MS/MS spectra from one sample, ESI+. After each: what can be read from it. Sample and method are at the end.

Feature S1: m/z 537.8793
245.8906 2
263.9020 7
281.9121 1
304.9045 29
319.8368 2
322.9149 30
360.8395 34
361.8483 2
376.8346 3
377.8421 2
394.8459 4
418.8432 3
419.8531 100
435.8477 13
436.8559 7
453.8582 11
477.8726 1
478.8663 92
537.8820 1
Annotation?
Reads as inorganic or metal-containing ion. Eluted at 891 s.

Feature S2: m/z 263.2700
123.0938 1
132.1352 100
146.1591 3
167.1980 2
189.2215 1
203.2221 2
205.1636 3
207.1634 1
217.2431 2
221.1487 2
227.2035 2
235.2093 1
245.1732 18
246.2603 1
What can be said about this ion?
Best ion formula, uncertain: C14H35N2O2+. A better scan would help confirm this. Some main peaks are unassigned, so the spectrum may be mixed. Eluted at 897 s.

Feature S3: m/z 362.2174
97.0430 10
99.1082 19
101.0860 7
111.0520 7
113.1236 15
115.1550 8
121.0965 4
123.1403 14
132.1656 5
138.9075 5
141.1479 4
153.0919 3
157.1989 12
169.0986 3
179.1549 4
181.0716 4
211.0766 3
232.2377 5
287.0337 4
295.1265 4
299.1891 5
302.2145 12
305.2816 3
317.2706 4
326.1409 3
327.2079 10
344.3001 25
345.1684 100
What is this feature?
Composition C17H32NO7+; not identified further. A better scan would help confirm this. Eluted at 900 s.

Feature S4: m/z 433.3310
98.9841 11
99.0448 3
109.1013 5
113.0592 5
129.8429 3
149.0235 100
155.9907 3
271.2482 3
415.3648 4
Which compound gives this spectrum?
Best ion formula, uncertain: C27H45O4+. Eluted at 901 s.
Peak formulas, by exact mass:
  109.1013 C8H13+
  113.0592 C6H9O2+
  149.0235 C8H5O3+

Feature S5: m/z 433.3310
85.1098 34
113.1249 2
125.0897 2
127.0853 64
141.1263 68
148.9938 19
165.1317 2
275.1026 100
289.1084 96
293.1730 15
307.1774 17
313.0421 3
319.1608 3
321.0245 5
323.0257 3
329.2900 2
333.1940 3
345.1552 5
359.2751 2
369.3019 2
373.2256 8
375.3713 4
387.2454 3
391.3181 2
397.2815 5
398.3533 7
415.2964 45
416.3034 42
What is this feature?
Best ion formula, uncertain: C27H45O4+. A better scan would help confirm this. Some main peaks are unassigned, so the spectrum may be mixed. Eluted at 901 s.

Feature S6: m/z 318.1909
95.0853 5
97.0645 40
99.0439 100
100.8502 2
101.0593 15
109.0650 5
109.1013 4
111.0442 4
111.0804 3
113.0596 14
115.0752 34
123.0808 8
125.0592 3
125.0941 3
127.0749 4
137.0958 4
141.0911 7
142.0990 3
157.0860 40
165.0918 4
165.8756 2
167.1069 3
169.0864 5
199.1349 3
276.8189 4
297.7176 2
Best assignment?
Ion C15H28NO6+, likely [M+NH4]+ of C15H24O6; structure open. Eluted at 903 s.
Peak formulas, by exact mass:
  95.0853 C7H11+
  97.0645 C6H9O+
  99.0439 C5H7O2+
  101.0593 C5H9O2+
  109.0650 C7H9O+
  109.1013 C8H13+
  111.0442 C6H7O2+
  113.0596 C6H9O2+
  115.0752 C6H11O2+
  123.0808 C8H11O+
  127.0749 C7H11O2+
  137.0958 C9H13O+
  141.0911 C8H13O2+
  157.0860 C8H13O3+
  165.0918 C10H13O2+
  169.0864 C9H13O3+
Candidates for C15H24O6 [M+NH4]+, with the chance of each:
  CC=COC1C(C2COC(C)(C)O2)OC2OC(C)(C)OC21: 0.11
  not listed: 0.89

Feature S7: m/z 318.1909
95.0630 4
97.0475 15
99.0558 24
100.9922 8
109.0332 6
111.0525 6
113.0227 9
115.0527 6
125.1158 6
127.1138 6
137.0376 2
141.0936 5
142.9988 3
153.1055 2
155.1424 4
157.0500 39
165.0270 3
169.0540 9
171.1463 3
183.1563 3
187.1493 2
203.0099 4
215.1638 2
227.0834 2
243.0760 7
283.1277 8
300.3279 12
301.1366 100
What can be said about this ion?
Composition C15H28NO6+; not identified further. A better scan would help confirm this. Some main peaks are unassigned, so the spectrum may be mixed. Eluted at 904 s.

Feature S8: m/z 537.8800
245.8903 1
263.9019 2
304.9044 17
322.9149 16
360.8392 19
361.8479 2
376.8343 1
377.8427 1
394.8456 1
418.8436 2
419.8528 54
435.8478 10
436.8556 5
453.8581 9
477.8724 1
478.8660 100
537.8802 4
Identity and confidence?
Reads as inorganic or metal-containing ion. Eluted at 904 s.

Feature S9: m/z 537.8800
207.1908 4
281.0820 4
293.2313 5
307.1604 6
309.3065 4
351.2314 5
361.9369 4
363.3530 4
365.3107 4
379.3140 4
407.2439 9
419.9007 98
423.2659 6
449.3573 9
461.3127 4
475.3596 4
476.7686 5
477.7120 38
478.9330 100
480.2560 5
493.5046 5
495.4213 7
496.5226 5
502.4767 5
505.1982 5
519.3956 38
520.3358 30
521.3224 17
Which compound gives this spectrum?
Reads as inorganic or metal-containing ion. A better scan would help confirm this. Eluted at 905 s.

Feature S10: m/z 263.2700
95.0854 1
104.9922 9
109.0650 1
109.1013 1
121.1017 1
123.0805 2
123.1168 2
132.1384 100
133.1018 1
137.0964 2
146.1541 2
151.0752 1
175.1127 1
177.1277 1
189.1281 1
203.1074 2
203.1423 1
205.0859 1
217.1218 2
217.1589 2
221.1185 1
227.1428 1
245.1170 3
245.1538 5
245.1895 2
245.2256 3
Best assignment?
Best ion formula, uncertain: C14H35N2O2+. Eluted at 908 s.
Peak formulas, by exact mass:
  132.1384 C7H18NO+

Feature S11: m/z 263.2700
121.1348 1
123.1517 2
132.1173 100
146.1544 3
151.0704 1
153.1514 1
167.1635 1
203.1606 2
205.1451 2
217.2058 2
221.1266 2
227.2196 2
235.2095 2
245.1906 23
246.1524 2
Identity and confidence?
Best ion formula, uncertain: C14H35N2O2+. A better scan would help confirm this. Some main peaks are unassigned, so the spectrum may be mixed. Eluted at 909 s.

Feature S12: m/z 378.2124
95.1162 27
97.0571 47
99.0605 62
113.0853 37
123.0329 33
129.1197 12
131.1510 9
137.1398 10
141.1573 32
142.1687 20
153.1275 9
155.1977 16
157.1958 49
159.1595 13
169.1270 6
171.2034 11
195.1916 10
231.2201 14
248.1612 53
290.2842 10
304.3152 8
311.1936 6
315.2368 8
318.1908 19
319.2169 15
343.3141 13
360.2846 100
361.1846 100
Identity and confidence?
Mass differences fit C2H4O2 to 318.1908. By mass alone: 157.1958 C11H25+, 153.1275 C10H17O+. No confident formula. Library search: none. Eluted at 911 s.

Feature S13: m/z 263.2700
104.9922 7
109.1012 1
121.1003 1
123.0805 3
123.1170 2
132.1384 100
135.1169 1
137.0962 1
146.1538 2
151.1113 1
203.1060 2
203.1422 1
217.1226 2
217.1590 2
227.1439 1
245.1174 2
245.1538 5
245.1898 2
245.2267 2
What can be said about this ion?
Best ion formula, uncertain: C14H35N2O2+. Eluted at 920 s.
Peak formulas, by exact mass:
  132.1384 C7H18NO+

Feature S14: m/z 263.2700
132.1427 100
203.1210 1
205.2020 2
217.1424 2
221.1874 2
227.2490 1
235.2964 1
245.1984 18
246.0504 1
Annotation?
Best ion formula, uncertain: C14H35N2O2+. A better scan would help confirm this. Some main peaks are unassigned, so the spectrum may be mixed. Eluted at 921 s.

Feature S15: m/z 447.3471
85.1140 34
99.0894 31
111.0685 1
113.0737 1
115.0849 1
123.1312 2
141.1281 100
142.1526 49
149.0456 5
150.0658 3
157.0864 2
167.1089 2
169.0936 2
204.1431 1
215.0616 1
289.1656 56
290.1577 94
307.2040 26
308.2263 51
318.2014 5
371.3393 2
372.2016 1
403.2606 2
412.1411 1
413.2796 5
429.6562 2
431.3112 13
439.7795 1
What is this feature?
Best ion formula, uncertain: C28H47O4+. Some main peaks are unassigned, so the spectrum may be mixed. Eluted at 922 s.

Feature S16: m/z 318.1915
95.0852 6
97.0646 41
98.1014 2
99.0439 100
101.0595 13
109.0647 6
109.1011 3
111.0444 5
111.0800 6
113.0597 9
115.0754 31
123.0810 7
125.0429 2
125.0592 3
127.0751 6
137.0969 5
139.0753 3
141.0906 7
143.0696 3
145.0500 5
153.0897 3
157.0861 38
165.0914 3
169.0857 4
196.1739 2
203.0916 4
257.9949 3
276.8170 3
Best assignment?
Ion C15H28NO6+, likely [M+NH4]+ of C15H24O6; structure open. Eluted at 926 s.
Peak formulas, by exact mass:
  95.0852 C7H11+
  97.0646 C6H9O+
  99.0439 C5H7O2+
  101.0595 C5H9O2+
  109.0647 C7H9O+
  111.0444 C6H7O2+
  111.0800 C7H11O+
  113.0597 C6H9O2+
  115.0754 C6H11O2+
  123.0810 C8H11O+
  127.0751 C7H11O2+
  137.0969 C9H13O+
  141.0906 C8H13O2+
  145.0500 C6H9O4+
  157.0861 C8H13O3+
  169.0857 C9H13O3+
  203.0916 C9H15O5+
Candidates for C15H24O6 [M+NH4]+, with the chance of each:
  CC=COC1C(C2COC(C)(C)O2)OC2OC(C)(C)OC21: 0.11
  not listed: 0.89

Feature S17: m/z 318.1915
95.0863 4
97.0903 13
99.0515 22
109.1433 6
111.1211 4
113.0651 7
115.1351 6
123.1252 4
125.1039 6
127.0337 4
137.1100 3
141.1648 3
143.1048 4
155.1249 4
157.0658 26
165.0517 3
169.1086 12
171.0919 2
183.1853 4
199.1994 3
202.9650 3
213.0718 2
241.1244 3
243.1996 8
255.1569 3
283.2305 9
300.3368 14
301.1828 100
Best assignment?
Composition C15H28NO6+; not identified further. A better scan would help confirm this. Some main peaks are unassigned, so the spectrum may be mixed. Eluted at 927 s.

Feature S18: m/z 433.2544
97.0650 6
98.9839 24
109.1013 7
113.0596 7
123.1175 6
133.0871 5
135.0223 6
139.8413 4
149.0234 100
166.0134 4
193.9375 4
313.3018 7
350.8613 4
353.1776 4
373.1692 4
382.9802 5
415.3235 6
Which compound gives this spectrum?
By mass alone: 123.1175 C9H15+, 113.0596 C6H9O2+, 109.1013 C8H13+, 97.0650 C6H9O+. No confident formula. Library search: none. Eluted at 928 s.

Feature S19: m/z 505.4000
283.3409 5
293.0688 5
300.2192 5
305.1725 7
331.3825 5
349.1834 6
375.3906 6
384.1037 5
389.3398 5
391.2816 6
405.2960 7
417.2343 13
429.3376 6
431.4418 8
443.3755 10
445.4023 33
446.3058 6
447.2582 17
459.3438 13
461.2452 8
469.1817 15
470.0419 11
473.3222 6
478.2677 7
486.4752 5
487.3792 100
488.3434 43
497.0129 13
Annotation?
Best ion formula, uncertain: C30H53N2O4+. A better scan would help confirm this. Eluted at 930 s.

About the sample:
Organism or sample type: Homo sapiens
MS platform: LTQ Velos ETD
Sample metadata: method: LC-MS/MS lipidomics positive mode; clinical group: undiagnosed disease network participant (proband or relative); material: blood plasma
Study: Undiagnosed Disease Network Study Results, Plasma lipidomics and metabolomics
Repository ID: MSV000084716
